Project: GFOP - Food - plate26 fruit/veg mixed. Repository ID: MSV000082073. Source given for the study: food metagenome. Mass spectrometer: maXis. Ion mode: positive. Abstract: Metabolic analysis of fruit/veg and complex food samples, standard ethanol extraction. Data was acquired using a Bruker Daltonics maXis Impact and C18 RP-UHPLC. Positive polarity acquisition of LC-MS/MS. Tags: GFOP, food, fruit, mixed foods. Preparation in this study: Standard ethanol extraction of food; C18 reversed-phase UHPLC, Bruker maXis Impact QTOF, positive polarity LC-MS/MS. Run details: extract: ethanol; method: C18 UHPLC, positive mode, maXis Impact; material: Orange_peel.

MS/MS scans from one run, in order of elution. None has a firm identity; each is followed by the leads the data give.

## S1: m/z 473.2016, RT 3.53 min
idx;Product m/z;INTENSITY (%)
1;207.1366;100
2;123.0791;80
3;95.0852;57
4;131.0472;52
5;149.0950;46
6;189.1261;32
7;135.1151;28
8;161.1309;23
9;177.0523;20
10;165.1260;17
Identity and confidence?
Ion C22H33O11+, likely [M+H]+ of C22H32O11; structure open.
Peaks:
- 207.1366: C13H19O2+
- 189.1261: C13H17O+
- 177.0523: C10H9O3+
- 165.1260: C11H17O+
- 161.1309: C12H17+
- 149.0950: C10H13O+
- 135.1151: C10H15+
- 131.0472: C9H7O+
- 123.0791: C8H11O+
- 95.0852: C7H11+

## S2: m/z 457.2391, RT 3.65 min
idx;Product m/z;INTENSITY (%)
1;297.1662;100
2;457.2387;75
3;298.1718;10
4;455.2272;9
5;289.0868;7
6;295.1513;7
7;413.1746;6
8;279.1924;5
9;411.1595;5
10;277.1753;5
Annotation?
Ion C21H38NaO9+, likely [M+Na]+ of C21H38O9; structure open. A better scan would help confirm this.
Peaks:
- 457.2387: C21H38NaO9+ precursor
- 413.1746: C18H30NaO9+
- 295.1513: C14H24NaO5+
- 277.1753: C15H26NaO3+

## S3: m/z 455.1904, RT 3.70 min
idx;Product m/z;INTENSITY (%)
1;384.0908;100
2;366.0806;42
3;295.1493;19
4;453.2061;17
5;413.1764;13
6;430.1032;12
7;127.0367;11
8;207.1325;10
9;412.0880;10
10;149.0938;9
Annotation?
The ion is C22H31O10+. Another ion of the same compound would help confirm this. Some main peaks are unassigned, so the spectrum may be mixed.

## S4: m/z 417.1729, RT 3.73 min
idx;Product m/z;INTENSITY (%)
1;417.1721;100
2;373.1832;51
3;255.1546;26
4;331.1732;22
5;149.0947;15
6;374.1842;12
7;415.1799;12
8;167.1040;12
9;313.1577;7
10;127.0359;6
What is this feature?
Ion C17H30NaO10+, likely [M+Na]+ of C17H30O10; structure open. Likely class: Fatty Acyls. A better scan would help confirm this.
Peaks:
- 417.1721: C17H30NaO10+ precursor
- 373.1832: C16H30NaO8+
- 313.1577: C14H26NaO6+
- 149.0947: C10H13O+
- 127.0359: C4H8NaO3+

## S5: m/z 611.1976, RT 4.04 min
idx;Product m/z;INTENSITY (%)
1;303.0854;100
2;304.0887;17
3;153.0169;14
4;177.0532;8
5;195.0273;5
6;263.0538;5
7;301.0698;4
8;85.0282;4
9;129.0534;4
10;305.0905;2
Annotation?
[M+H]+ of C28H34O15; a weak lead is Hesperidin, COc1ccc(C2CC(=O)c3c(O)cc(OC4OC(COC5OC(C)C(O)C(O)C5O)C(O)C(O)C4O)cc3O2)cc1O or something close to it. Likely class: Flavonoids.
Candidates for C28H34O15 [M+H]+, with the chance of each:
- Hesperidin, COc1ccc(C2CC(=O)c3c(O)cc(OC4OC(COC5OC(C)C(O)C(O)C5O)C(O)C(O)C4O)cc3O2)cc1O, p=52%
- Neohesperidin, COc1ccc(C2CC(=O)c3c(O)cc(OC4OC(CO)C(O)C(O)C4OC4OC(C)C(O)C(O)C4O)cc3O2)cc1O, p=15%
- other, p=33%
Peaks:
- 303.0854: C16H15O6+
- 301.0698: C16H13O6+
- 263.0538: C13H11O6+
- 195.0273: C9H7O5+
- 177.0532: C10H9O3+
- 153.0169: C7H5O4+
- 129.0534: C6H9O3+
- 85.0282: C4H5O2+

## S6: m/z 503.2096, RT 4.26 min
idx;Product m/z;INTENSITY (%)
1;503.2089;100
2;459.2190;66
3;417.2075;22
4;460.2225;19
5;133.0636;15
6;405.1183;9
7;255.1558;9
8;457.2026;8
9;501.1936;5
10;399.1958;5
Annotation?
Tentative composition C21H36NaO12+. Another ion of the same compound would help confirm this.
Peaks:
- 503.2089: C21H36NaO12+ precursor
- 459.2190: C20H36NaO10+
- 457.2026: C20H34NaO10+
- 133.0636: C9H9O+

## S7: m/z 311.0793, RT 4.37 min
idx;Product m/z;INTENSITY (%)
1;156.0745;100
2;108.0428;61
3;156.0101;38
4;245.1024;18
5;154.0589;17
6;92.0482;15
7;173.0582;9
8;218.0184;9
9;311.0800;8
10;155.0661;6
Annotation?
[M+H]+ of C12H14N4O4S, probably Sulfadimethoxine, COc1cc(NS(=O)(=O)c2ccc(N)cc2)nc(OC)n1. Likely class: Benzene and substituted derivatives.
Candidates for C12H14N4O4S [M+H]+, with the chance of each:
- Sulfadimethoxine, COc1cc(NS(=O)(=O)c2ccc(N)cc2)nc(OC)n1, p=79%
- sulphamoprine, COc1cc(OC)nc(NS(=O)(=O)c2ccc(N)cc2)n1, p=9%
- Sulfadoxine, COc1ncnc(NS(=O)(=O)c2ccc(N)cc2)c1OC, p=5%
- other, p=7%
Peaks:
- 311.0800: C12H15N4O4S+ precursor
- 245.1024: C12H13N4O2+
- 156.0745: C6H10N3O2+ (*Nc1cc(OC)nc(OC)n1)
- 156.0101: C6H6NO2S+ (*S(=O)(=O)c1ccc(N)cc1)
- 154.0589: C6H8N3O2+ (*Nc1cc(OC)nc(OC)n1)
- 108.0428: C6H6NO+
- 92.0482: C6H6N+ (*c1ccc(N)cc1)

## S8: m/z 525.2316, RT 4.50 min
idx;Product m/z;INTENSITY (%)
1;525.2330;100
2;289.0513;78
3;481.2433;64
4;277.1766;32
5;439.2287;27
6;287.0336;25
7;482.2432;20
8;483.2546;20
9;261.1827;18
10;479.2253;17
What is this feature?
Losses from the precursor: CH2O2 to 479.2253, C3H2O3 to 439.2287.

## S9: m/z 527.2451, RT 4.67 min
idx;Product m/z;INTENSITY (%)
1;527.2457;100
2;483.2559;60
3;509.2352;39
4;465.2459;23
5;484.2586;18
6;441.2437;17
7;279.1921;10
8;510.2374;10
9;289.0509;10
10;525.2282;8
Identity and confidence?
Ion C24H40NaO11+, likely [M+Na]+ of C24H40O11; structure open.
Peaks:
- 527.2457: C24H40NaO11+ precursor
- 509.2352: C24H38NaO10+
- 483.2559: C23H40NaO9+
- 465.2459: C23H38NaO8+

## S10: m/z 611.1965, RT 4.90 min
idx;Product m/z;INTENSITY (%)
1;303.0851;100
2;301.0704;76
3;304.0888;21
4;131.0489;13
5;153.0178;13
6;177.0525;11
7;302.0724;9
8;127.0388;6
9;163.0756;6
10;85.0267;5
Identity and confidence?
Likely Hesperidin, COc1ccc(C2CC(=O)c3c(O)cc(OC4OC(COC5OC(C)C(O)C(O)C5O)C(O)C(O)C4O)cc3O2)cc1O or a close isomer (C28H34O15, [M+H]+). Likely class: Flavonoids.
Candidates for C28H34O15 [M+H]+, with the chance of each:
- Hesperidin, COc1ccc(C2CC(=O)c3c(O)cc(OC4OC(COC5OC(C)C(O)C(O)C5O)C(O)C(O)C4O)cc3O2)cc1O, p=21%
- Neohesperidin, COc1ccc(C2CC(=O)c3c(O)cc(OC4OC(CO)C(O)C(O)C4OC4OC(C)C(O)C(O)C4O)cc3O2)cc1O, p=11%
- other, p=68%
Peaks:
- 303.0851: C16H15O6+
- 301.0704: C16H13O6+
- 177.0525: C10H9O3+
- 163.0756: C10H11O2+
- 153.0178: C7H5O4+
- 131.0489: C9H7O+
- 127.0388: C6H7O3+
- 85.0267: C4H5O2+

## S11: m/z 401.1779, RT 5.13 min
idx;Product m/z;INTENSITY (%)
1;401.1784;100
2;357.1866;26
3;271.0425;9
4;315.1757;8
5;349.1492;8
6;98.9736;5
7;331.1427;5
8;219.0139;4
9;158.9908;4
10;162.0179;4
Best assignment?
Losses from the precursor: CO2 to 357.1866, C3H2O3 to 315.1757.

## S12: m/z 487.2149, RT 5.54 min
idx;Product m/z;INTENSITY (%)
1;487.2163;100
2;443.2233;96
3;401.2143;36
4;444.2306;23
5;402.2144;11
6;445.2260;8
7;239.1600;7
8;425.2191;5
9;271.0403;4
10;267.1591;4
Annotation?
Ion C21H36NaO11+, likely [M+Na]+ of C21H36O11; structure open. Another ion of the same compound would help confirm this.
Peaks:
- 487.2163: C21H36NaO11+ precursor
- 443.2233: C20H36NaO9+
- 271.0403: C9H12NaO8+
- 267.1591: C15H23O4+

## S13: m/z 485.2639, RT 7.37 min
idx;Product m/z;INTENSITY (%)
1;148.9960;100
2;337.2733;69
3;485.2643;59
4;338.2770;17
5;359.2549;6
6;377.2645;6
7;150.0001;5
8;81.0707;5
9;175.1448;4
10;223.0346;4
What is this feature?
[M+Na]+ of C23H43O7P; a weak lead is CCCCCC=CCC=CCCCCCCCC(=O)OCC(O)COP(=O)(O)OCC or something close to it. Likely class: Glycerophospholipids.
Candidates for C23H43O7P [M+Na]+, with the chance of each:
- CCCCCC=CCC=CCCCCCCCC(=O)OCC(O)COP(=O)(O)OCC, p=35%
- CCCCCC=CCC=CCCCCCCCC(=O)OCC(O)COP(=O)(OC)OC (in silico), p=7%
- other, p=58%
Peaks:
- 485.2643: C23H43NaO7P+ precursor
- 359.2549: C21H36NaO3+
- 337.2733: C21H37O3+
- 148.9960: C2H7NaO4P+
- 81.0707: C6H9+

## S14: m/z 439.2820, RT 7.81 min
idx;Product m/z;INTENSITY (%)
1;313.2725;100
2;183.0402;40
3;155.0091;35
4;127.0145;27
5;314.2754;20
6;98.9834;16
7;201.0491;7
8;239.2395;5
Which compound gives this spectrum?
[M+H]+ of C21H43O7P; a weak lead is CCCCCCCCCCCCCCCC(=O)OCC(O)COP(=O)(O)OCC or something close to it. Likely class: Glycerophospholipids.
Candidates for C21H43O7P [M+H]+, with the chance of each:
- CCCCCCCCCCCCCCCC(=O)OCC(O)COP(=O)(O)OCC, p=69%
- CCCCCCCCCCCCCCCC(=O)OCC(O)COP(=O)(OC)OC, p=7%
- other, p=24%
Peaks:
- 313.2725: C19H37O3+
- 201.0491: C5H14O6P+
- 183.0402: C5H12O5P+
- 155.0091: C3H8O5P+
- 127.0145: C2H8O4P+
- 98.9834: H4O4P+

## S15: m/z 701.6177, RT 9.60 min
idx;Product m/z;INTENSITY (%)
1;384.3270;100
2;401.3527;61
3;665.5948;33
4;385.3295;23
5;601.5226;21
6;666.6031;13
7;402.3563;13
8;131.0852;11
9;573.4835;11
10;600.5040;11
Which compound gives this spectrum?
Tentative composition C44H81N2O4+. Likely class: Fatty Acyls.
Candidates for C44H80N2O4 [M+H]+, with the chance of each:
- CCCCCCC(O)CCCCCCCCCCC(=O)NCc1cccc(CNC(=O)CCCCCCCCCCC(O)CCCCCC)c1, p=28%
- CCCCCCC(O)CCCCCCCCCCC(=O)NCc1ccc(CNC(=O)CCCCCCCCCCC(O)CCCCCC)cc1, p=17%
- CCCCCCCC(O)CCCCCCCCCC(=O)NCc1cccc(CNC(=O)CCCCCCCCCC(O)CCCCCCC)c1, p=3%
- other, p=52%
Peaks:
- 665.5948: C44H77N2O2+
- 601.5226: C38H69N2O3+
- 573.4835: C37H65O4+
- 401.3527: C26H45N2O+
- 131.0852: C10H11+

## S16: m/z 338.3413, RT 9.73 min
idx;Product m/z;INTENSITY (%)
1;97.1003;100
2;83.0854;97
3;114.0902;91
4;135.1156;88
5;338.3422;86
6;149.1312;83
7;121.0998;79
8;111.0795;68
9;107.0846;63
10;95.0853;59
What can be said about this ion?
Ion C22H44NO+, likely [M+H]+ of C22H43NO; structure open. Likely class: Fatty Acyls.
Peaks:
- 338.3422: C22H44NO+ precursor
- 149.1312: C11H17+
- 135.1156: C10H15+
- 121.0998: C9H13+
- 114.0902: C6H12NO+
- 111.0795: C7H11O+
- 107.0846: C8H11+
- 97.1003: C7H13+
- 95.0853: C7H11+
- 83.0854: C6H11+

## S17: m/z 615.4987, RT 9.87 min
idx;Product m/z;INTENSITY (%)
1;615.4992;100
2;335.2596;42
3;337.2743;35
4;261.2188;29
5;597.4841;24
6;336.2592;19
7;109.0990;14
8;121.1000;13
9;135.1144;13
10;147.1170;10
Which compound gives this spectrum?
The ion is C39H67O5+. Likely class: Glycerolipids.
Peaks:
- 615.4992: C39H67O5+ precursor
- 597.4841: C39H65O4+
- 337.2743: C21H37O3+
- 261.2188: C18H29O+
- 147.1170: C11H15+
- 135.1144: C10H15+
- 121.1000: C9H13+
- 109.0990: C8H13+

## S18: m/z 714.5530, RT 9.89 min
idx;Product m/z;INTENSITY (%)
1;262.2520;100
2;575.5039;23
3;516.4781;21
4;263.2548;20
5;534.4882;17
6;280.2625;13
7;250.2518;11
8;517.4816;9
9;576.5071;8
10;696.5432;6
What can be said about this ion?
A weak lead: HexCer 34:2;O3, C40H75NO9, [M+H]+.
Peaks:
- 575.5039: C37H67O4+
- 534.4882: C34H64NO3+
- 516.4781: C34H62NO2+
- 280.2625: C18H34NO+
- 262.2520: C18H32N+
- 250.2518: C17H32N+

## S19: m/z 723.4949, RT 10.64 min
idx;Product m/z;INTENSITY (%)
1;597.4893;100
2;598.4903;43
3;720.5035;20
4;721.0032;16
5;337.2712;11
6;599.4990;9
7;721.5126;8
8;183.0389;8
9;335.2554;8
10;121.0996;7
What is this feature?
Ion C41H72O8P+, likely [M+H]+ of C41H71O8P; structure open.

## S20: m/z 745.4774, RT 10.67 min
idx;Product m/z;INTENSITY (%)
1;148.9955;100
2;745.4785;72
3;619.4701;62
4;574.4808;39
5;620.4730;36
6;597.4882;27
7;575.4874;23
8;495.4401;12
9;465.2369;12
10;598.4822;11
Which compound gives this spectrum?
Ion C41H71NaO8P+, likely [M+Na]+ of C41H71O8P; structure open.
Candidates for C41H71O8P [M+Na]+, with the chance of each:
- CCC=CCC=CCC=CCCCCCCCC(=O)OC(COC(=O)CCCCCCCC=CCC=CCCCCC)COP(=O)(O)OCC, p=47%
- CCC=CCC=CCC=CCCCCCCCCCC(=O)OC(COC(=O)CCCCCCCC=CCC=CCCC)COP(=O)(O)OCC, p=3%
- other, p=50%
Peaks:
- 745.4785: C41H71NaO8P+ precursor
- 597.4882: C39H65O4+
- 495.4401: C31H59O4+
- 148.9955: C2H7NaO4P+

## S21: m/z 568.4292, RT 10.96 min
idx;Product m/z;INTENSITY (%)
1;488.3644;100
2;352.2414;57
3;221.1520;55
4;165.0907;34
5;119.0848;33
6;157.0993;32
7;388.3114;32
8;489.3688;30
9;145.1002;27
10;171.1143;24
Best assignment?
Small ions: 145.1002 C11H13+, 119.0848 C9H11+. Tentative formulas, best first: C31H58N3O6+ (score 0.13, explains 100%).

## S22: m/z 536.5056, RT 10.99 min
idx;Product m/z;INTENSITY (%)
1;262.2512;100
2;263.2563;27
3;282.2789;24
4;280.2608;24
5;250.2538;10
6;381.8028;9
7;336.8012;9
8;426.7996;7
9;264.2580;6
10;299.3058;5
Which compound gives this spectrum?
A weak lead: Cer 34:2;O2, C34H65NO3, [M+H]+.
Peaks:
- 282.2789: C18H36NO+
- 280.2608: C18H34NO+
- 262.2512: C18H32N+

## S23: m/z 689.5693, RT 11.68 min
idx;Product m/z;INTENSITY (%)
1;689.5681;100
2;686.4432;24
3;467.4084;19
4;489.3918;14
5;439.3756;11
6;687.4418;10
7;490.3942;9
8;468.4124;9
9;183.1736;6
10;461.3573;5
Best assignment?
The ion is C41H78NaO6+. Likely class: Glycerolipids.
Peaks:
- 689.5681: C41H78NaO6+ precursor
- 489.3918: C29H54NaO4+
- 467.4084: C29H55O4+
- 461.3573: C27H50NaO4+
- 183.1736: C12H23O+

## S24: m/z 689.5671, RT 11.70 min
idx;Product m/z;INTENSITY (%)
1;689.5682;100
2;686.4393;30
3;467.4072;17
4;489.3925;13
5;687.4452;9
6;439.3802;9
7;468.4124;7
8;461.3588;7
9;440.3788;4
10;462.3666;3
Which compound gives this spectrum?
The ion is C41H78NaO6+.

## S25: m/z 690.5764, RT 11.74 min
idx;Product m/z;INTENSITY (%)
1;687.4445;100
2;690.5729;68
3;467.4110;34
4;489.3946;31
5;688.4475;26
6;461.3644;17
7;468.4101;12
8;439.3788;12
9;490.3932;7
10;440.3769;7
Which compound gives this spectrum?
Tentative composition C41H78NaO6+. The selected precursor is its M+1 isotope peak.

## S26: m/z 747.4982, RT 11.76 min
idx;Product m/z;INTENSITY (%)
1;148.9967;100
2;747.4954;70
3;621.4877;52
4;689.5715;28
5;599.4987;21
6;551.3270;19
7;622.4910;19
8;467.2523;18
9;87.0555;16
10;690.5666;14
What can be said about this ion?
Ion C41H73NaO8P+, likely [M+Na]+ of C41H73O8P; structure open.

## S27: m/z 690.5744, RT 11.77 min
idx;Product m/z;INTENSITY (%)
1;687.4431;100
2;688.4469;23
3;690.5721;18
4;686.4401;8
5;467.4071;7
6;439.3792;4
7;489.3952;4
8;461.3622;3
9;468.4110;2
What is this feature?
Tentative composition C41H78NaO6+. The selected precursor is its M+1 isotope peak.

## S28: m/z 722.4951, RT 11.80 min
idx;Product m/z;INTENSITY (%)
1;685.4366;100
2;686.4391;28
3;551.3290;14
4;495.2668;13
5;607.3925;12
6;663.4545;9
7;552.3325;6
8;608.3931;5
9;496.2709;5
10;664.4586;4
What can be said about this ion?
Tentative formulas, best first: C37H73NO10P+ (score 0.10, explains 77%).

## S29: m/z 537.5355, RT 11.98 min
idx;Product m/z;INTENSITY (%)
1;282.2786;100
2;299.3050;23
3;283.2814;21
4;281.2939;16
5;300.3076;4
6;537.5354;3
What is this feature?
[M+H]+ of C34H68N2O2; a weak lead is N-[2-(hexadecanoylamino)ethyl]hexadecanamide, CCCCCCCCCCCCCCCC(=O)NCCNC(=O)CCCCCCCCCCCCCCC or something close to it. Likely class: Fatty Acyls.
Candidates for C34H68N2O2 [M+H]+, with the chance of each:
- N-[2-(hexadecanoylamino)ethyl]hexadecanamide, CCCCCCCCCCCCCCCC(=O)NCCNC(=O)CCCCCCCCCCCCCCC, p=68%
- other, p=32%
Peaks:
- 537.5354: C34H69N2O2+ precursor
- 299.3050: C18H39N2O+
- 282.2786: C18H36NO+
- 281.2939: C18H37N2+

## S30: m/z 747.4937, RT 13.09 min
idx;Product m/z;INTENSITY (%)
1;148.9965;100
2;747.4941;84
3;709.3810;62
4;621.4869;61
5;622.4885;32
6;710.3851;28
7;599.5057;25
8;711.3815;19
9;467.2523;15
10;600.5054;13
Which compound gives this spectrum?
CCCCCC=CCC=CCCCCCCCC(=O)OCC(COP(=O)(O)OCC)OC(=O)CCCCCCCC=CCC=CCCCCC or a close isomer (C41H73O8P, [M+Na]+).
